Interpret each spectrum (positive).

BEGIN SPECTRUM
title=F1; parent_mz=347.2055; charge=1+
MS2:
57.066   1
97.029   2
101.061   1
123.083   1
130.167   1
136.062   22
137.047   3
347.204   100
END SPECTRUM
Composition C15H32NaO7+; not identified further. Another ion of the same compound would help confirm this. Eluted at 146 s.

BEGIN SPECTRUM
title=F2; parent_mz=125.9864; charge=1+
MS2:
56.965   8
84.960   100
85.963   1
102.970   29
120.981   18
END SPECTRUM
Probably not a sample metabolite as such: calcium adduct ion, CaC3H4NO2+. Confidence 0.65. Eluted at 148 s.

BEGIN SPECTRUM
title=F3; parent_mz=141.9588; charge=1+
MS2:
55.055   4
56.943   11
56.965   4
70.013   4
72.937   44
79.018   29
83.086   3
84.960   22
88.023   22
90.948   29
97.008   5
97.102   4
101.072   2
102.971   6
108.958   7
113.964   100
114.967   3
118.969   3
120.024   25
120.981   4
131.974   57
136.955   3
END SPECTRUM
Reads as inorganic or metal-containing ion. Confidence 0.80. Eluted at 148 s.

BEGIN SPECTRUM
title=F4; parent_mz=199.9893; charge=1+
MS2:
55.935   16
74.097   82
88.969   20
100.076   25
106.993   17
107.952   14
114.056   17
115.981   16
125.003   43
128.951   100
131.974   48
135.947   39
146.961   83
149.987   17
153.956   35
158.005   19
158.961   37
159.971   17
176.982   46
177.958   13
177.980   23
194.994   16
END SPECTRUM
Reads as inorganic or metal-containing ion. Confidence 0.80. Eluted at 148 s.

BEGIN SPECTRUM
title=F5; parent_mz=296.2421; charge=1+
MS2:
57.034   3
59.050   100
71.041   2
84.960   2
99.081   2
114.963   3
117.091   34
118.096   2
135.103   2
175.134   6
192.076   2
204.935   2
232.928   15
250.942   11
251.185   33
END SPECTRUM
Likely formula C14H30O5 ([M+NH4]+, ion C14H34NO5+). Confidence 0.75. Eluted at 149 s.
Peak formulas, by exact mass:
  59.050 C3H7O+
  117.091 C6H13O2+ (C8H21NO3 lost)
  251.185 C12H27O5+ (C2H7N lost)
Chance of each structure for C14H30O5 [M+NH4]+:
  CCOCC(C)OCC(C)OCC(C)OCC(C)O: 0.39
  2-[2-[2-(2-ethoxypropoxy)propoxy]propoxy]propan-1-ol, CCOC(C)COC(C)COC(C)COC(C)CO: 0.23
  not listed: 0.38

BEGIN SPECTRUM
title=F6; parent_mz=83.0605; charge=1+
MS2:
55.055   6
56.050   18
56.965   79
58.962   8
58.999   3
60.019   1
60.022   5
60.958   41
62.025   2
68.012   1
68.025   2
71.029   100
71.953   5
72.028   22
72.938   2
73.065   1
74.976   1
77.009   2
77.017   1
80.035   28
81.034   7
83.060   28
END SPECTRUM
Tentative composition C4H7N2+. This spectrum alone may not be enough to confirm it. Some main peaks are unassigned, so the spectrum may be mixed. Eluted at 150 s.

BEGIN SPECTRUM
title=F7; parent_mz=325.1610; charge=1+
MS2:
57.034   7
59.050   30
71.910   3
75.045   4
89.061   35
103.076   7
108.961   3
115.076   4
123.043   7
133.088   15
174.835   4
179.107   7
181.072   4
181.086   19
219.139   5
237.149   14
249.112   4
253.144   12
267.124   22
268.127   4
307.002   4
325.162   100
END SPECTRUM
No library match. No formula scored well. Fragments with one fitting formula: 115.076 C6H11O2+, 103.076 C5H11O2+, 89.061 C4H9O2+, 75.045 C3H7O2+, 59.050 C3H7O+, 57.034 C3H5O+. Often a marker: 89.061 (polyethylene glycol unit); isomers are possible. Eluted at 150 s.

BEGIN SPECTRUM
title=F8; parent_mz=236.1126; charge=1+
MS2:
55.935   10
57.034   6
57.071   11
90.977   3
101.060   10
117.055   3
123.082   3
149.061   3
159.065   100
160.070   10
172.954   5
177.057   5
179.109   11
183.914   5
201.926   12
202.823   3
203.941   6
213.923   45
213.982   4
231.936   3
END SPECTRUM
[M+NH4]+ of C9H14O6, probably triacetin, CC(=O)OCC(COC(C)=O)OC(C)=O. Confidence 0.73. Eluted at 157 s.
Peak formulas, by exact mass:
  57.034 C3H5O+ (C6H13NO5 lost)
  57.071 C4H9+ (C5H9NO6 lost)
  101.060 C5H9O2+ (C4H9NO4 lost)
  159.065 C7H11O4+ (C2H7NO2 lost)
Chance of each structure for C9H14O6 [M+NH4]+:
  triacetin, CC(=O)OCC(COC(C)=O)OC(C)=O: 0.73
  1,1-diacetyloxypropan-2-yl acetate, CC(=O)OC(C)C(OC(C)=O)OC(C)=O: 0.09
  2,2-diacetyloxypropyl acetate, CC(=O)OCC(C)(OC(C)=O)OC(C)=O: 0.04
  not listed: 0.14

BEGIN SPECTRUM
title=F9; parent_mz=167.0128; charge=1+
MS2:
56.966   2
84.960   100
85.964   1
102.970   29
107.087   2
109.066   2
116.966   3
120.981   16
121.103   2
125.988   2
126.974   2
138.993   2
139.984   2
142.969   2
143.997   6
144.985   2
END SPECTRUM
Reads as inorganic or metal-containing ion. Confidence 0.80. Eluted at 158 s.

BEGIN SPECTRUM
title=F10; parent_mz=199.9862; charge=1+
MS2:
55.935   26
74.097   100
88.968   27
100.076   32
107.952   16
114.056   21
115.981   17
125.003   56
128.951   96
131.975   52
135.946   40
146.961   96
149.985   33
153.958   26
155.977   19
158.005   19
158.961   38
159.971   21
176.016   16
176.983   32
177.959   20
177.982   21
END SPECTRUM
Reads as inorganic or metal-containing ion. Confidence 0.80. Eluted at 159 s.

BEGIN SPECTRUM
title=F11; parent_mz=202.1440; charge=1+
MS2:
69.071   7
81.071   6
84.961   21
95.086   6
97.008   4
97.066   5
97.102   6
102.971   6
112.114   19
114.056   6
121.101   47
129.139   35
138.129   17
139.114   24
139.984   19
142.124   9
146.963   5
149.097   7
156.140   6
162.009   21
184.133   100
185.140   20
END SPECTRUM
Likely formula C10H19NO3 ([M+H]+, ion C10H20NO3+). Eluted at 163 s.

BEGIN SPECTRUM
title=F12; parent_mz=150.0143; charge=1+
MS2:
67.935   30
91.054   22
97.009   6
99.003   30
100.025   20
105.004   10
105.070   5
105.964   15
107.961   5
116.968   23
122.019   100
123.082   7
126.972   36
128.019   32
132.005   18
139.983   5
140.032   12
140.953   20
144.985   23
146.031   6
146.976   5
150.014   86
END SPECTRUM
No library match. No formula scored well. Precursor loses CO to 122.019. Eluted at 163 s.

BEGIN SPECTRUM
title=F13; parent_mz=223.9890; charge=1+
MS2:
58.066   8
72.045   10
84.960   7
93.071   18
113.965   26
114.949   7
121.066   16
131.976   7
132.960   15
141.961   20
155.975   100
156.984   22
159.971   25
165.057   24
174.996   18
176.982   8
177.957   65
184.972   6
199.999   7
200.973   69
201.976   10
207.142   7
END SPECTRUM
Reads as inorganic or metal-containing ion. Confidence 0.80. Eluted at 164 s.

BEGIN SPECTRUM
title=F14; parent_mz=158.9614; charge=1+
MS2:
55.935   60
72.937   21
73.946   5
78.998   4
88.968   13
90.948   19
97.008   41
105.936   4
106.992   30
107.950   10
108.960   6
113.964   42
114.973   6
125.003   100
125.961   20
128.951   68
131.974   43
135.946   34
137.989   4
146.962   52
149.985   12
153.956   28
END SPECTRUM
Reads as inorganic or metal-containing ion. Confidence 0.80. Eluted at 166 s.

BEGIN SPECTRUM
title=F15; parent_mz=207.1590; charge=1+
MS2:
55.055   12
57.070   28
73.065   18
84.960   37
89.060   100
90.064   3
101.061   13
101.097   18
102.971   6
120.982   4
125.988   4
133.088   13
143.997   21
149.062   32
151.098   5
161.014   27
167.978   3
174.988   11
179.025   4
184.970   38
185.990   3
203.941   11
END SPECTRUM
[M+H]+ of C10H22O4, probably Triethylene glycol monobutyl ether, CCCCOCCOCCOCCO. Some main peaks are unassigned, so the spectrum may be mixed. Eluted at 166 s.

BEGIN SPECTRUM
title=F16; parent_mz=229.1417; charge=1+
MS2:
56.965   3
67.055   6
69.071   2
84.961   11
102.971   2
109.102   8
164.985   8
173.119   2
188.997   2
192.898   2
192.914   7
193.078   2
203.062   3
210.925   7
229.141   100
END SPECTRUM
Reads as inorganic or metal-containing ion. This scan alone may not settle the call. Confidence 0.78. Eluted at 167 s.

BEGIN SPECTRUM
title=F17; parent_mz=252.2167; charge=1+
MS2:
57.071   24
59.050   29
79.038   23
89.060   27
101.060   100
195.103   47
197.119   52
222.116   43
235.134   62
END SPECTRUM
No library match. No formula scored well. Fragments with one fitting formula: 79.038 C2H7O3+. Eluted at 167 s.

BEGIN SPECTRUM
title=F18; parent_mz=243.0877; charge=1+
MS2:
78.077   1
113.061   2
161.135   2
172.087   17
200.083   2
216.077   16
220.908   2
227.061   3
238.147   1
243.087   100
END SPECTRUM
[M+H]+ of C12H10N4O2, probably lumichrome, Cc1cc2nc3[nH]c(=O)[nH]c(=O)c3nc2cc1C. Confidence 0.72. Eluted at 168 s.
Peak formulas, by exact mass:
  172.087 C10H10N3+ (C2HNO2 lost)
  200.083 C11H10N3O+ (HNCO lost)
  216.077 C11H10N3O2+ (HCN lost)
  243.087 precursor
Chance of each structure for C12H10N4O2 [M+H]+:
  lumichrome, Cc1cc2nc3[nH]c(=O)[nH]c(=O)c3nc2cc1C: 0.72
  Cc1cc(C)c2nc3c(=O)[nH][nH]c(=O)c3nc2c1: 0.03
  not listed: 0.25

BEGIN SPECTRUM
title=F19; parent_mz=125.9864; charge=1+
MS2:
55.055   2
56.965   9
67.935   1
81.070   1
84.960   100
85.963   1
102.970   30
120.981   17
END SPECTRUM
Probably not a sample metabolite as such: calcium adduct ion, CaC3H4NO2+. Confidence 0.65. Eluted at 169 s.

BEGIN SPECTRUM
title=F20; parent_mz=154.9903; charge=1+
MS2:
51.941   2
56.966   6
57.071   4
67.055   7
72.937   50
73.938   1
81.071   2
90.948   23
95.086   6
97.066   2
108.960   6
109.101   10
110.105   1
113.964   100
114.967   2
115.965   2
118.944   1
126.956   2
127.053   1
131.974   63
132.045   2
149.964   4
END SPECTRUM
Reads as inorganic or metal-containing ion. Confidence 0.80. Eluted at 169 s.

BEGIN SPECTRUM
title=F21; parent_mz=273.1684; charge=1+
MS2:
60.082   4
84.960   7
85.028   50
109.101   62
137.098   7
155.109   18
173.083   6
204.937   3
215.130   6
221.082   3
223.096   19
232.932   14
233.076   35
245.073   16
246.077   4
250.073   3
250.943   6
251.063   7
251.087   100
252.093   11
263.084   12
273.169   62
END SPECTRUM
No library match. No formula scored well. Fragments with one fitting formula: 109.101 C8H13+, 85.028 C4H5O2+. Often a marker: 85.028 (the acylcarnitine marker); isomers are possible. Eluted at 170 s.

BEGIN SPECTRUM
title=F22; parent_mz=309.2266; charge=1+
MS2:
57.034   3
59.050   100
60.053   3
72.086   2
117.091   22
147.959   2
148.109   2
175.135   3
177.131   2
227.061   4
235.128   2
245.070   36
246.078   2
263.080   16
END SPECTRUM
Likely formula C15H32O6 ([M+H]+, ion C15H33O6+). This scan alone may not settle the call. Confidence 0.91. Eluted at 172 s.
Peak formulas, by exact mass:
  59.050 C3H7O+
  117.091 C6H13O2+ (C9H20O4 lost)
Chance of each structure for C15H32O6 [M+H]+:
  PPG (5), CC(O)COC(C)COC(C)COC(C)COC(C)CO: 0.26
  CC(O)COCC(C)OC(C)COCC(C)OC(C)CO: 0.07
  CC(O)COC(C)COCC(C)OCC(C)OCC(C)O: 0.03
  OCCCOCCCOCCCOCCCOCCCO: 0.03
  not listed: 0.61

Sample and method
Species: Mus musculus
Instrument: Q-Exactive
Preparation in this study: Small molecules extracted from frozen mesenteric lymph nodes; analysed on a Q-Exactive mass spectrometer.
Study design: Mesenteric lymph node metabolites from male LDLR knockout mice on a high-fat diet, exposed either to room air or to IHH in a chamber for 4, 6 or 8 weeks. The design compares exposed mice with air controls.
Sample metadata: material: mesenteric lymph node; genotype: LDLR knockout; medium: high-fat diet
Study: Mouse Mesenteric Lymph Node Metabolites
Repository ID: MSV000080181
